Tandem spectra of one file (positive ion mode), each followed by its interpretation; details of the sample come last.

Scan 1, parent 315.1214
strong (>30%): 149.0597 [C9H9O2+ (loss of C9H10O3)]
medium (5-30%): 61.0400 105.0336 [C7H5O+]
weak (<5%): 230.8799
Annotation: [M+H]+ of C18H18O5; best candidate, uncertain: Diethylene glycol dibenzoate, O=C(OCCOCCOC(=O)c1ccccc1)c1ccccc1. This scan alone may not settle the call. Estimated probability 0.53. Elutes at 0.2 min.
Structure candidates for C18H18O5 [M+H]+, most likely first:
  Diethylene glycol dibenzoate, O=C(OCCOCCOC(=O)c1ccccc1)c1ccccc1: 0.53
  not listed: 0.47

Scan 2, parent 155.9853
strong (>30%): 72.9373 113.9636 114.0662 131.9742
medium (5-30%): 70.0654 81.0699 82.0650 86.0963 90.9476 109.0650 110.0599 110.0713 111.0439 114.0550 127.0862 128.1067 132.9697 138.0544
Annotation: Reads as iron adduct ion (FeC3H6N3O+). Estimated probability 0.97. Elutes at 0.2 min.

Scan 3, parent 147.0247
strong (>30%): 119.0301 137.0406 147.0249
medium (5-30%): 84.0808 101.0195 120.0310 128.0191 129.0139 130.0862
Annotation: Reads as magnesium adduct ion (MgC2H7N2O4+). Estimated probability 0.55. Elutes at 0.2 min.

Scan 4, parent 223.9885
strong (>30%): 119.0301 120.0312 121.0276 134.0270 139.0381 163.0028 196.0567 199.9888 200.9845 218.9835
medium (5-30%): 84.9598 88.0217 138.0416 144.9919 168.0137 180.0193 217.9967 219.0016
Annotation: Likely inorganic or metal-containing ion. This scan alone may not settle the call. Estimated probability 0.60. Elutes at 0.2 min.

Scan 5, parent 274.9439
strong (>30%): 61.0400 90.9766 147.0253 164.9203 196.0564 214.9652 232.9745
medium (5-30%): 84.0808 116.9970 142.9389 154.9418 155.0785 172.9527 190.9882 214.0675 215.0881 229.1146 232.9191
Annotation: No formula scored well. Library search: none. Elutes at 0.2 min.

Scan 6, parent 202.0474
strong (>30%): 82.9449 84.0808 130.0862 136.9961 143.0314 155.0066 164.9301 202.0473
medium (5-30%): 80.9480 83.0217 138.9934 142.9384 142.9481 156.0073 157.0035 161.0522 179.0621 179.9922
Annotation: Composition C9H9NNaO3+; not identified further. This ion alone may not settle the call. Much of the strong signal is not assigned to this ion. Elutes at 0.2 min.

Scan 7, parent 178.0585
strong (>30%): 178.0586 [precursor]
medium (5-30%): 102.0913 118.9715 133.0371 [C5H6N2NaO+ (loss of CH3NO)] 136.0481 [C4H7N3NaO+ (loss of C2H2O)] 155.0067 161.0519
weak (<5%): 62.9821 83.0216 118.0459 119.0302 120.9872 134.0187 136.9962 137.0409 137.0515 159.9982 160.0972
Annotation: Likely histidine, NC(Cc1c[nH]cn1)C(=O)O (C6H9N3O2, [M+Na]+). Likely class: Carboxylic acids and derivatives. Estimated probability 0.78. Elutes at 0.3 min.
Structure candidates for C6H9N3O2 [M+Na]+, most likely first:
  histidine, NC(Cc1c[nH]cn1)C(=O)O: 0.78
  NC(Cc1cn2n1C2)C(=O)O: 0.03
  not listed: 0.19

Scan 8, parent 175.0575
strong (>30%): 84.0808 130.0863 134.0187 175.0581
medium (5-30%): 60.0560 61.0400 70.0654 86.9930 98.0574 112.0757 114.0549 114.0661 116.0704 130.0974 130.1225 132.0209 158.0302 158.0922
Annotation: Low-mass fragments fit 114.0661 C4H8N3O+, 70.0654 C4H8N+. Often a marker: 70.0654 (proline immonium); isomers are possible. No formula scored well. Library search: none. Elutes at 0.3 min.

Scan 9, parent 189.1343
strong (>30%): 76.0758 [C3H10NO+ (loss of C4H7N3O)] 84.0808 [C5H10N+ (loss of C2H7N3O2)] 147.0249
medium (5-30%): 60.0811 [C3H10N+ (loss of C4H7N3O2)] 119.0300 130.0862 [C6H12NO2+ (loss of CH5N3)] 137.0406 161.0518 165.0355
weak (<5%): 58.0655 [C3H8N+ (loss of C4H9N3O2)] 59.0733 72.0810 [C4H10N+ (loss of C3H7N3O2)] 100.0756 [C5H10NO+ (loss of C2H7N3O)] 179.0624
Annotation: Tentative composition C7H17N4O2+. Estimated probability 0.79. Elutes at 0.3 min.

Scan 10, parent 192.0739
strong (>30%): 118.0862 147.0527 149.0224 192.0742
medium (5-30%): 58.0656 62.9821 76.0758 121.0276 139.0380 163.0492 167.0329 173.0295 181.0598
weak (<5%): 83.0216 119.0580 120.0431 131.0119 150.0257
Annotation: Composition C7H11N3NaO2+; not identified further. Elutes at 0.3 min.

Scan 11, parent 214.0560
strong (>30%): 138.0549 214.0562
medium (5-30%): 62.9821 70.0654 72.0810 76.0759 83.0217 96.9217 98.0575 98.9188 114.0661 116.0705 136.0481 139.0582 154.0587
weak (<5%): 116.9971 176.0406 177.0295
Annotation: Low-mass fragments fit 114.0661 C4H8N3O+. No formula scored well. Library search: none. Elutes at 0.3 min.

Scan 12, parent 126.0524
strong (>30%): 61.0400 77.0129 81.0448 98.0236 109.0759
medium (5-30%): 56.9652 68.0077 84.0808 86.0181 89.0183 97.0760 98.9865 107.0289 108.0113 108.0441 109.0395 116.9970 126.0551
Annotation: Ion C6H8NO2+, likely [M+H]+ of C6H7NO2; structure open. Much of the strong signal is not assigned to this ion. Elutes at 0.3 min.

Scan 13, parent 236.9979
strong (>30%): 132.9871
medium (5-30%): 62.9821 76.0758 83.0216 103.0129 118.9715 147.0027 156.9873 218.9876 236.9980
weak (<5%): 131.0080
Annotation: Likely inorganic or metal-containing ion. This scan alone may not settle the call. Estimated probability 0.78. Elutes at 0.3 min.

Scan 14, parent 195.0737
strong (>30%): 76.0759 [C3H10NO+ (loss of C4H2NNaO2)] 121.0396 [C6H5N2O+ (loss of CH7NaO2)]
medium (5-30%): 58.0656 [C3H8N+ (loss of C4H4NNaO3)] 98.0212 [C2H5NNaO2+ (loss of C5H7NO)] 98.9865 105.0004 116.9974 118.0862 [C5H12NO2+ (loss of C2NNaO)] 119.0896 135.0077 136.0369 [C5H7NNaO2+ (loss of C2H5NO)] 136.0480 152.9737 170.9841 195.0740 [precursor]
weak (<5%): 62.9821 80.9479 177.0315
Annotation: Ion C7H12N2NaO3+, likely [M+Na]+ of C7H12N2O3; structure open. Estimated probability 0.76. Elutes at 0.3 min.

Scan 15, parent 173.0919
strong (>30%): 70.0654 [C4H8N+ (loss of C3H5NO3)] 116.0705 [C5H10NO2+ (loss of C2H3NO)]
medium (5-30%): 114.0549 [C5H8NO2+ (loss of C2H5NO)] 114.0913 [C6H12NO+ (loss of CHNO2)] 127.0865 [C6H11N2O+ (loss of CH2O2)] 173.0920 [precursor]
weak (<5%): 60.0812 [C3H10N+ (loss of C4H3NO3)]
Annotation: Likely Glycyl-L-proline, NCC(=O)N1CCCC1C(=O)O or a close isomer (C7H12N2O3, [M+H]+). Likely class: Carboxylic acids and derivatives. Estimated probability 0.88. Elutes at 0.3 min.
Structure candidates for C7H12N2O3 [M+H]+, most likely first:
  Glycyl-L-proline, NCC(=O)N1CCCC1C(=O)O: 0.88
  not listed: 0.12

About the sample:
Sample origin: Homo sapiens
Mass spectrometer: Q Exactive
Sample: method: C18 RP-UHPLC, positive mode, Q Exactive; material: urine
Title: IIN - Seed Urine Data
